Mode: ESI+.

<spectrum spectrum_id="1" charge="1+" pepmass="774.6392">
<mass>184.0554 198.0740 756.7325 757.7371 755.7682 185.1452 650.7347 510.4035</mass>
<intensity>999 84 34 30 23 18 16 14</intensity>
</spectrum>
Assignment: Ion formula probably C44H89NO7P+. This scan alone may not settle the call. Much of the strong signal is not assigned to this ion. RT 23.0 min.

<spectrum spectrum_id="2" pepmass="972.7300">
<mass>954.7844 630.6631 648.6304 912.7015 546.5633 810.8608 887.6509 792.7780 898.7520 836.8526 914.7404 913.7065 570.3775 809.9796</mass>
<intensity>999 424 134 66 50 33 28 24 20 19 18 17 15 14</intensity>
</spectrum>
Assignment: Ion formula probably C54H102NO13+. Much of the strong signal is not assigned to this ion. RT 23.0 min.

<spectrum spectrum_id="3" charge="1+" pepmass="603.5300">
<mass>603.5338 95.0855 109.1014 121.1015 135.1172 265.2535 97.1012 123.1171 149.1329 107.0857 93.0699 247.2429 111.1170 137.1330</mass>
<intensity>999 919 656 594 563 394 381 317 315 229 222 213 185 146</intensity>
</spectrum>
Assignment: Ranked ion formulas (unconfirmed): C34H71N2O6+ 0.65. Assuming C34H71N2O6+: assigned ions: 265.2535 C18H33O+, 247.2429 C18H31+, 149.1329 C11H17+, 137.1330 C10H17+, 135.1172 C10H15+, 123.1171 C9H15+, 121.1015 C9H13+, 111.1170 C8H15+, 109.1014 C8H13+, 107.0857 C8H11+, 97.1012 C7H13+, 95.0855 C7H11+, 93.0699 C7H9+. RT 27.7 min.

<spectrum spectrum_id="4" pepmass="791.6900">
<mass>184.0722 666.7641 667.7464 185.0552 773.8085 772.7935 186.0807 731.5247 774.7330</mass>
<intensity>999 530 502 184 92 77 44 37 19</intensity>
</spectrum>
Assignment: Ion formula probably C45H94N2O6P+. The selected precursor is its M+2 isotope peak. RT 23.7 min.

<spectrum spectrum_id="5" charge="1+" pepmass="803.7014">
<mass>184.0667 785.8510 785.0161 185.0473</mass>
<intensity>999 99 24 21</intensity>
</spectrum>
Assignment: Ion formula probably C46H96N2O6P+. This scan alone may not settle the call. Much of the strong signal is not assigned to this ion. RT 24.1 min.

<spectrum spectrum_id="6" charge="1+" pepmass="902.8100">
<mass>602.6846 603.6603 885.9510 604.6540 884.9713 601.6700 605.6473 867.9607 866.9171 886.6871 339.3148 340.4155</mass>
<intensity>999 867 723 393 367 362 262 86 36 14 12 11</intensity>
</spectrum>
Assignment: Ion formula probably C57H106NO6+. The selected precursor is its M+2 isotope peak. RT 27.7 min.

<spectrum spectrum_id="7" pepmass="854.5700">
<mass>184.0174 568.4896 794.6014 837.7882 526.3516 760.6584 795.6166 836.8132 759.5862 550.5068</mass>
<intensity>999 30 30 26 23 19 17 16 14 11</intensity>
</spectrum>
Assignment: Ion formula probably C50H81NO8P+. This scan alone may not settle the call. RT 16.4 min.

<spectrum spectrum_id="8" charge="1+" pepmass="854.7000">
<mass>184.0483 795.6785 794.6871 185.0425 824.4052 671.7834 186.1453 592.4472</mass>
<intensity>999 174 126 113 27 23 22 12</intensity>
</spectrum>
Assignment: Ion formula probably C50H97NO7P+. This scan alone may not settle the call. RT 24.0 min.

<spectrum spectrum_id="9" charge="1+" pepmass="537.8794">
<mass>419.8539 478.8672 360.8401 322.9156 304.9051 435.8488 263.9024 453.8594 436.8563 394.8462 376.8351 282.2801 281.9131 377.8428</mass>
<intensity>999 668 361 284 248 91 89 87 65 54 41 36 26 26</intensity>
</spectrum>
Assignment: Likely inorganic or metal-containing ion. Confidence 0.80. RT 24.4 min.

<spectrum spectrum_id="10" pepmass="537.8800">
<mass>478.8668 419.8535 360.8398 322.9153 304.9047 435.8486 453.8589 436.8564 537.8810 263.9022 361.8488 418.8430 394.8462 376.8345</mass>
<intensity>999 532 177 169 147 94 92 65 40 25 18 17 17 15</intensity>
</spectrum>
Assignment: Likely inorganic or metal-containing ion. Confidence 0.80. RT 16.2 min.

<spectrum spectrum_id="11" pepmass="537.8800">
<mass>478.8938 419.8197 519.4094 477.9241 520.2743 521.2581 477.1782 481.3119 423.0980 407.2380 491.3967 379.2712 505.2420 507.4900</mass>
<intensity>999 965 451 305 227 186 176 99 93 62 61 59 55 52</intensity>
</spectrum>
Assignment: Likely inorganic or metal-containing ion. This scan alone may not settle the call. Confidence 0.78. RT 13.4 min.

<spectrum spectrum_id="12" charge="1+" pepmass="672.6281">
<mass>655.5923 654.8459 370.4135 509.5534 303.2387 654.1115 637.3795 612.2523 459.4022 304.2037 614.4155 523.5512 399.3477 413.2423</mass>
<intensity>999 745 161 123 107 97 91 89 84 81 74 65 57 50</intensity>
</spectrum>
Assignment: The ion is C42H83NNaO3+. This ion alone may not settle the call. RT 25.5 min.

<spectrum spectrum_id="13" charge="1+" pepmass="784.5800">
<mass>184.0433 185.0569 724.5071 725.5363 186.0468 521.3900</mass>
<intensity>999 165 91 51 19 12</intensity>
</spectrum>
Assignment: Ion formula probably C44H83NO8P+. This scan alone may not settle the call. Confidence 0.65. RT 18.0 min.
Peaks: 185.0569 C5H14O5P+

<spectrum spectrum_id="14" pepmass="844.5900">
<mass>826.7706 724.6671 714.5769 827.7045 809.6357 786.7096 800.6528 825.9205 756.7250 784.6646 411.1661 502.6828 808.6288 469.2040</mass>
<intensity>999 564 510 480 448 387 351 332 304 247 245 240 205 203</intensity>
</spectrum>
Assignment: Ion formula probably C49H83NO8P+. This scan alone may not settle the call. RT 14.5 min.

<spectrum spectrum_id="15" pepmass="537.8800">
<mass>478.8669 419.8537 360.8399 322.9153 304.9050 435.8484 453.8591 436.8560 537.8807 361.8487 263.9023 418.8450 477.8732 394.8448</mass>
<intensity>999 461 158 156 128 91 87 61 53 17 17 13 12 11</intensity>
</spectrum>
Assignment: Likely inorganic or metal-containing ion. Confidence 0.80. RT 15.6 min.

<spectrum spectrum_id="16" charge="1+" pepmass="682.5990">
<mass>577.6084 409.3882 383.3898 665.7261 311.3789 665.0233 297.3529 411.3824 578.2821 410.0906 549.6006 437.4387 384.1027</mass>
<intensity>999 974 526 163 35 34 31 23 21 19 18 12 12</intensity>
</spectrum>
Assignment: The ion is C41H80NO6+. This scan alone may not settle the call. RT 24.8 min.

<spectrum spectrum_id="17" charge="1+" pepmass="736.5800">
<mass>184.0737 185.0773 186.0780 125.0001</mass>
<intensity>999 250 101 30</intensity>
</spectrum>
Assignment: Tentatively the lipid PC O-32:0;O (C40H82NO8P, [M+H]+). Confidence 0.83. RT 20.2 min.
Peaks: 184.0737 C5H15NO4P+

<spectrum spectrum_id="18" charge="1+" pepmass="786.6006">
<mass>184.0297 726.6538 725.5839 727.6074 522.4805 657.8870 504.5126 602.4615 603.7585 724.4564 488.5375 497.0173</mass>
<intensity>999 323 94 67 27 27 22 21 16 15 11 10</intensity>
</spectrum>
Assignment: Ion formula probably C44H85NO8P+. This scan alone may not settle the call. Confidence 0.75. RT 20.4 min.
Peaks: 184.0297 C8H9O3P+•; 725.5839 C43H82O6P+ (loss of CH3NO2)

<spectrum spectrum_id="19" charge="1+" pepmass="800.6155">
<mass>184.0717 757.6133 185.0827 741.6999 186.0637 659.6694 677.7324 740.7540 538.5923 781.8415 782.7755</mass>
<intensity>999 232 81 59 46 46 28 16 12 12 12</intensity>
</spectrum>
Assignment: The ion is C45H87NO8P+. This scan alone may not settle the call. RT 21.8 min.

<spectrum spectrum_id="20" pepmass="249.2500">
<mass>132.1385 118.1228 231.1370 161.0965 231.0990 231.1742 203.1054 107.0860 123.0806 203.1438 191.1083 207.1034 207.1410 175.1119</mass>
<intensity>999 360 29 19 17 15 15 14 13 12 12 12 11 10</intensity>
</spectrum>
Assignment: Unassigned. RT 29.1 min.

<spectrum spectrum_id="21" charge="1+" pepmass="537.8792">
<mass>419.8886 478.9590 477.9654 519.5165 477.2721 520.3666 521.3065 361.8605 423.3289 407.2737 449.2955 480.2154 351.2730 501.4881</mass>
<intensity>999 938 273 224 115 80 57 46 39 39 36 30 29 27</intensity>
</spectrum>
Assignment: Likely inorganic or metal-containing ion. This scan alone may not settle the call. Confidence 0.78. RT 12.5 min.

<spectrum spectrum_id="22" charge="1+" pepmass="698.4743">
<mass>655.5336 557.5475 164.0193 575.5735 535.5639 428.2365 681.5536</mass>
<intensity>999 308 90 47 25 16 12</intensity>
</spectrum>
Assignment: The ion is C36H70NNaO8P+. This scan alone may not settle the call. Much of the strong signal is not assigned to this ion. RT 18.1 min.

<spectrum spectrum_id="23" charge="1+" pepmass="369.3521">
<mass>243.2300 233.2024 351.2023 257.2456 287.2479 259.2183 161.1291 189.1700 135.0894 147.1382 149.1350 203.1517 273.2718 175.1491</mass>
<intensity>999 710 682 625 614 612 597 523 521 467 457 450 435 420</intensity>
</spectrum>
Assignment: The ion is C27H45+. This scan alone may not settle the call. RT 24.1 min.

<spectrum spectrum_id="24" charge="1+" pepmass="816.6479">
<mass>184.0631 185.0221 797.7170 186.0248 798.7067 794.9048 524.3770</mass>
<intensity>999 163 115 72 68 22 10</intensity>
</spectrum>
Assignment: Ion formula probably C46H91NO8P+. RT 23.1 min.

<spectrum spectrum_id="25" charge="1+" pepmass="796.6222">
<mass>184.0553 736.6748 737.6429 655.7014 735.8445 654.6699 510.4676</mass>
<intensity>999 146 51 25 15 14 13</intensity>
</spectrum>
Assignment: Ion formula probably C46H87NO7P+. Much of the strong signal is not assigned to this ion. RT 21.9 min.

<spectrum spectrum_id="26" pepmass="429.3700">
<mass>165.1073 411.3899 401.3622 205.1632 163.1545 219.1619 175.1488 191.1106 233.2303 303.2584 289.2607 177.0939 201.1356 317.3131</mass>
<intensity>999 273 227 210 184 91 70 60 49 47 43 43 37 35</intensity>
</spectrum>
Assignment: Ion formula probably C29H49O2+. This scan alone may not settle the call. Much of the strong signal is not assigned to this ion. RT 19.0 min.

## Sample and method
Acquired on: LTQ Velos ETD
Method: LC-MS/MS lipidomics positive mode
Run type: pooled QC
Study: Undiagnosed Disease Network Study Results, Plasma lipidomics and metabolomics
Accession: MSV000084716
